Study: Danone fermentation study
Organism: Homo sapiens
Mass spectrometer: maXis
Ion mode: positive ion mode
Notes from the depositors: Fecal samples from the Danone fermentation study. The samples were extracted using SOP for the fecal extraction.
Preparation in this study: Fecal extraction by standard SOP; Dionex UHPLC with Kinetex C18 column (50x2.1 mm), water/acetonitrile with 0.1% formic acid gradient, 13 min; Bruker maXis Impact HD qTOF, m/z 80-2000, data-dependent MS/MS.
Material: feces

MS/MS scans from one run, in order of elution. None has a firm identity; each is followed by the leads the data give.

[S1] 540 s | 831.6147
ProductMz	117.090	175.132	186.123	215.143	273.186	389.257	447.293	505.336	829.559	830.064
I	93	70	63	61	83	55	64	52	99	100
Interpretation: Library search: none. No confident formula.

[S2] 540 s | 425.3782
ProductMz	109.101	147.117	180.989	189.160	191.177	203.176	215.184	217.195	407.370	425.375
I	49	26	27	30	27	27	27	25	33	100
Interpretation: Composition C30H49O+; not identified further.

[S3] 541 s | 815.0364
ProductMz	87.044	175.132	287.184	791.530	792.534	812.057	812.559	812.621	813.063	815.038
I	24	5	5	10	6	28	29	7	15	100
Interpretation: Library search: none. No confident formula. Small ions: 87.044 C4H7O2+.

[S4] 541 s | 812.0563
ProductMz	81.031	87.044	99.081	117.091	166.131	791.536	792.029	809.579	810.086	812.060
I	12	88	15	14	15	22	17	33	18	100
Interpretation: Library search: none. No confident formula. Small ions: 87.044 C4H7O2+.

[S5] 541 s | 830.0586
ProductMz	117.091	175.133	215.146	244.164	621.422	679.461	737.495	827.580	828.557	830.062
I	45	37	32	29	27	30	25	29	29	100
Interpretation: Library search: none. No confident formula.

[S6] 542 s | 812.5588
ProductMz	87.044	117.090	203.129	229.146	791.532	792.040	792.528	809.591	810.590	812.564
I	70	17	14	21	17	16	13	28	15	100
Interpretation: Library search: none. No confident formula. Small ions: 87.044 C4H7O2+.

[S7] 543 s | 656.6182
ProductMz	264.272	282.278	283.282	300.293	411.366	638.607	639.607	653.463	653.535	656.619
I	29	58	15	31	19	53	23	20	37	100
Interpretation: Ion C40H82NO5+, likely [M+H]+ of C40H81NO5; structure open.

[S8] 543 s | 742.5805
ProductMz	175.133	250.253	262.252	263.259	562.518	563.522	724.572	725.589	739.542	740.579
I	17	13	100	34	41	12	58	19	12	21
ion	C9H19O3+	C17H32N+	C18H32N+	-	C36H68NO3+	-	C42H78NO8+ (loss of H2O)	-	-	-
Interpretation: Probably HexCer 36:2;O3, C42H79NO9, as [M+H]+. Confidence 0.76.

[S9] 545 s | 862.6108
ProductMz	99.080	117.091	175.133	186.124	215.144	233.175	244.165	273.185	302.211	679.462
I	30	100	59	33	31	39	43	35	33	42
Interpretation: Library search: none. No confident formula. Small ions: 117.091 C6H13O2+.

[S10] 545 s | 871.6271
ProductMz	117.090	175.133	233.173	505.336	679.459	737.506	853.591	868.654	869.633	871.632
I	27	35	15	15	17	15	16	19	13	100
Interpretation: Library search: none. No confident formula.

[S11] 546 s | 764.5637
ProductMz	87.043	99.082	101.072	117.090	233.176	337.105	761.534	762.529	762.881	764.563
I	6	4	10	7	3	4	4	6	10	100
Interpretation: Tentative composition C42H79NNaO9+. Another ion of the same compound would help confirm this.

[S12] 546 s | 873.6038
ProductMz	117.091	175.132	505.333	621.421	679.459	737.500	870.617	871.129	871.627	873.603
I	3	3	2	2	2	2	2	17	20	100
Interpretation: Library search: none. No confident formula. Small ions: 117.091 C6H13O2+.

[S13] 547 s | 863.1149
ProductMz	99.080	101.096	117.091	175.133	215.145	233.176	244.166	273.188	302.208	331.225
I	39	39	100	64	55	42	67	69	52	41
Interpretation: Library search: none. No confident formula. Small ions: 117.091 C6H13O2+, 101.096 C6H13O+.

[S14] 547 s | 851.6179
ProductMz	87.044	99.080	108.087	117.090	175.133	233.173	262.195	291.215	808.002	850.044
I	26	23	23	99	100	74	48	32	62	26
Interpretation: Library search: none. No confident formula. Small ions: 99.080 C6H11O+, 87.044 C4H7O2+.

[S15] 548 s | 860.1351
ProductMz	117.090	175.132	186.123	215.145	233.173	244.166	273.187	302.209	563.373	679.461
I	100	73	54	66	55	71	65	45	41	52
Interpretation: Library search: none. No confident formula.

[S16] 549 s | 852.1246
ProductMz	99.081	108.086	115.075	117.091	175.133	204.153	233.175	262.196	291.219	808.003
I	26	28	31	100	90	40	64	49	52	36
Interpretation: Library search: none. No confident formula. Small ions: 117.091 C6H13O2+, 115.075 C6H11O2+.

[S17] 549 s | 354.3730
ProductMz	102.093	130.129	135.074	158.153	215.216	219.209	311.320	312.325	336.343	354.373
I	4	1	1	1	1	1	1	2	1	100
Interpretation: Tentative composition C23H48NO+. A better scan would help confirm this.

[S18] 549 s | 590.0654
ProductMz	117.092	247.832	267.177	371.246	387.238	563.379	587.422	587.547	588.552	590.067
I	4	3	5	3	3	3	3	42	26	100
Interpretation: Reads as inorganic or metal-containing ion. Confidence 0.80.

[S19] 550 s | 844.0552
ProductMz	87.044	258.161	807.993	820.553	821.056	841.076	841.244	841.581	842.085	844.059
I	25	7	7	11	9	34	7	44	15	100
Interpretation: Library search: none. No confident formula. Small ions: 87.044 C4H7O2+.

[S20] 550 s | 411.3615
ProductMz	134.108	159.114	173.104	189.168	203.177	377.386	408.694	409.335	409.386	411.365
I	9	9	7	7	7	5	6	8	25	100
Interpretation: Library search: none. No confident formula.

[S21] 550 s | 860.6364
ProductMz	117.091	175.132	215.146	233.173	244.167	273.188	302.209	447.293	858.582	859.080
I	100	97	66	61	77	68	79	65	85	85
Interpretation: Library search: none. No confident formula. Small ions: 117.091 C6H13O2+.

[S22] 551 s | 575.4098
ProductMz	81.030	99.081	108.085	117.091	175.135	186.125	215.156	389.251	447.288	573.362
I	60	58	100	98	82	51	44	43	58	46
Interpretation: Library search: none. No confident formula. Small ions: 117.091 C6H13O2+.

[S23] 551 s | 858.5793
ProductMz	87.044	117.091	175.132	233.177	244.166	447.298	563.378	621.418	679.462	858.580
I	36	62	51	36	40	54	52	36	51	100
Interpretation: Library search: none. No confident formula. Small ions: 117.091 C6H13O2+, 87.044 C4H7O2+.

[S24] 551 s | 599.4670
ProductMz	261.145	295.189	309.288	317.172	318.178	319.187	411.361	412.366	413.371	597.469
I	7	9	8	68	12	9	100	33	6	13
ion	-	C17H27O4+	-	C19H25O4+	-	-	C29H47O+	-	-	-
Interpretation: Tentative composition C38H63O5+. A better scan would help confirm this. Confidence 0.72.
Ranked candidates for C38H62O5 [M+H]+: CCC(CCC(C)C1CCC2C3C(=O)C=C4CC(OC(=O)CCCCCCCC(=O)O)CCC4(C)C3CCC12C)C(C)C (in silico) 10% | something else 90%

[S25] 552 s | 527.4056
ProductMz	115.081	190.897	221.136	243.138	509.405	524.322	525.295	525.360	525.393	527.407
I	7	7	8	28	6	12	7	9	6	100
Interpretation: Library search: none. No confident formula.

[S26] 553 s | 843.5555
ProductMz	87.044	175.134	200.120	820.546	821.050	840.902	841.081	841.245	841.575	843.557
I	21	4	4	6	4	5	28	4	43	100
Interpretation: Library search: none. No confident formula. Small ions: 87.044 C4H7O2+.

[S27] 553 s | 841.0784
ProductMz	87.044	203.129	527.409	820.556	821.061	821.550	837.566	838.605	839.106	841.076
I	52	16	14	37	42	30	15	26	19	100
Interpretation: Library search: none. No confident formula. Small ions: 87.044 C4H7O2+.

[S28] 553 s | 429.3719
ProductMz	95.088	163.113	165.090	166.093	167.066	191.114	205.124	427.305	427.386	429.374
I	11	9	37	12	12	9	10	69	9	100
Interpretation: Tentative composition C29H49O2+.

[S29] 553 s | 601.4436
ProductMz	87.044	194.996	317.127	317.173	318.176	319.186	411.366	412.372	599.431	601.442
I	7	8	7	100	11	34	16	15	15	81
ion	C4H7O2+	-	-	C19H25O4+	-	-	-	-	-	C37H61O6+ (precursor)
Interpretation: Tentative composition C37H61O6+. A better scan would help confirm this. Confidence 0.78.

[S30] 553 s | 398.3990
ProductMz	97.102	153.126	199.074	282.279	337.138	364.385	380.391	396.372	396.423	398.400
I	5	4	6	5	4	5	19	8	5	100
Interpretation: Tentative composition C25H52NO2+.

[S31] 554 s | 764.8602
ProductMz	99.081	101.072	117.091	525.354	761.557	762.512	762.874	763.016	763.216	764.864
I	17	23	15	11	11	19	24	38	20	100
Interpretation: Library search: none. No confident formula. Small ions: 117.091 C6H13O2+, 99.081 C6H11O+.

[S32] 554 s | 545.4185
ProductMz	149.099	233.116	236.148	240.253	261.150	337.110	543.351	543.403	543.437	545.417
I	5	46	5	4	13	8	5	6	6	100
ion	-	C14H17O3+	-	-	-	-	-	-	-	C34H57O5+ (precursor)
Interpretation: Tentative composition C34H57O5+. Likely class: Prenol lipids. Confidence 0.79.

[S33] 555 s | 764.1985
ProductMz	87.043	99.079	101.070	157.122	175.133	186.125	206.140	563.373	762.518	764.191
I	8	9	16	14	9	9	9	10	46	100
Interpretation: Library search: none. No confident formula. Small ions: 157.122 C9H17O2+, 101.070 C4H9N2O+.

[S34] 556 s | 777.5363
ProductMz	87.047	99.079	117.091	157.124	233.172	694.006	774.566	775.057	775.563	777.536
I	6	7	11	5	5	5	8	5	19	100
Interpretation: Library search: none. No confident formula. Small ions: 117.091 C6H13O2+.
